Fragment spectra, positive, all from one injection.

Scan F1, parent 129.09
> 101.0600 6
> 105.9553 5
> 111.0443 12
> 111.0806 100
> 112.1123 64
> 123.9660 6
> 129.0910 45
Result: Small ions: 111.0806 C7H11O+, 101.0600 C5H9O2+. Retention time: 40 s.

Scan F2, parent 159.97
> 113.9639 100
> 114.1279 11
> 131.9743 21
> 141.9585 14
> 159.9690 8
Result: Likely inorganic or metal-containing ion. (p = 0.80). Retention time: 40 s.

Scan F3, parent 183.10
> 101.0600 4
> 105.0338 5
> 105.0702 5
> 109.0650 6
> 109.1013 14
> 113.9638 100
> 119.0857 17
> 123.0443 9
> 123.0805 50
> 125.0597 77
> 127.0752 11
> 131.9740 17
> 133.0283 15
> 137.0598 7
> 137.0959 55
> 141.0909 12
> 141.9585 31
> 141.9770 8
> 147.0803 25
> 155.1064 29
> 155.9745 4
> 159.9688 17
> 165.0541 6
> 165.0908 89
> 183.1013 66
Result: Small ions: 155.1064 C9H15O2+, 141.0909 C8H13O2+, 137.0959 C9H13O+, 127.0752 C7H11O2+, 125.0597 C7H9O2+, 123.0805 C8H11O+, 123.0443 C7H7O2+, 119.0857 C9H11+, 109.1013 C8H13+, 109.0650 C7H9O+. Retention time: 41 s.

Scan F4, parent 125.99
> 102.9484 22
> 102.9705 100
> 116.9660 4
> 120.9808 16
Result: Likely inorganic or metal-containing ion. (p = 0.80). Retention time: 41 s.

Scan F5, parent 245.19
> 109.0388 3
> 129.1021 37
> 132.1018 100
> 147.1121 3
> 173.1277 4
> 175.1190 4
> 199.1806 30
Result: Unassigned. Retention time: 42 s.

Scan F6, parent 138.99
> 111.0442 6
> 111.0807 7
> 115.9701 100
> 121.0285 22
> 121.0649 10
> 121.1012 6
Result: Not annotated. Retention time: 43 s.

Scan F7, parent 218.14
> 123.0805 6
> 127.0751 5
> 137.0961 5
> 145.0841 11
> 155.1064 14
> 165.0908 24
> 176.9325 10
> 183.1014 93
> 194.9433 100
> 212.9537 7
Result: Small ions: 155.1064 C9H15O2+, 127.0751 C7H11O2+. Retention time: 43 s.

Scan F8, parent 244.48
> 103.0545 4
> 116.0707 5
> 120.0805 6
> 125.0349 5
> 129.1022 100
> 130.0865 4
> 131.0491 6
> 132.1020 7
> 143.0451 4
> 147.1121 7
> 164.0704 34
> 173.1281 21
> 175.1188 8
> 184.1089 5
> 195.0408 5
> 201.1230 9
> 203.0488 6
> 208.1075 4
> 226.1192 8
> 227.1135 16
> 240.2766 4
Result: No confident match or formula. Retention time: 43 s.

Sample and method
Listed for the study as a whole: Homo sapiens, Felis catus
MS platform: qExactive
Method: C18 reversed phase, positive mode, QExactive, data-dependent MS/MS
Extract: 70% methanol swab extract
Project: Fermentation Festival Samples GNPS
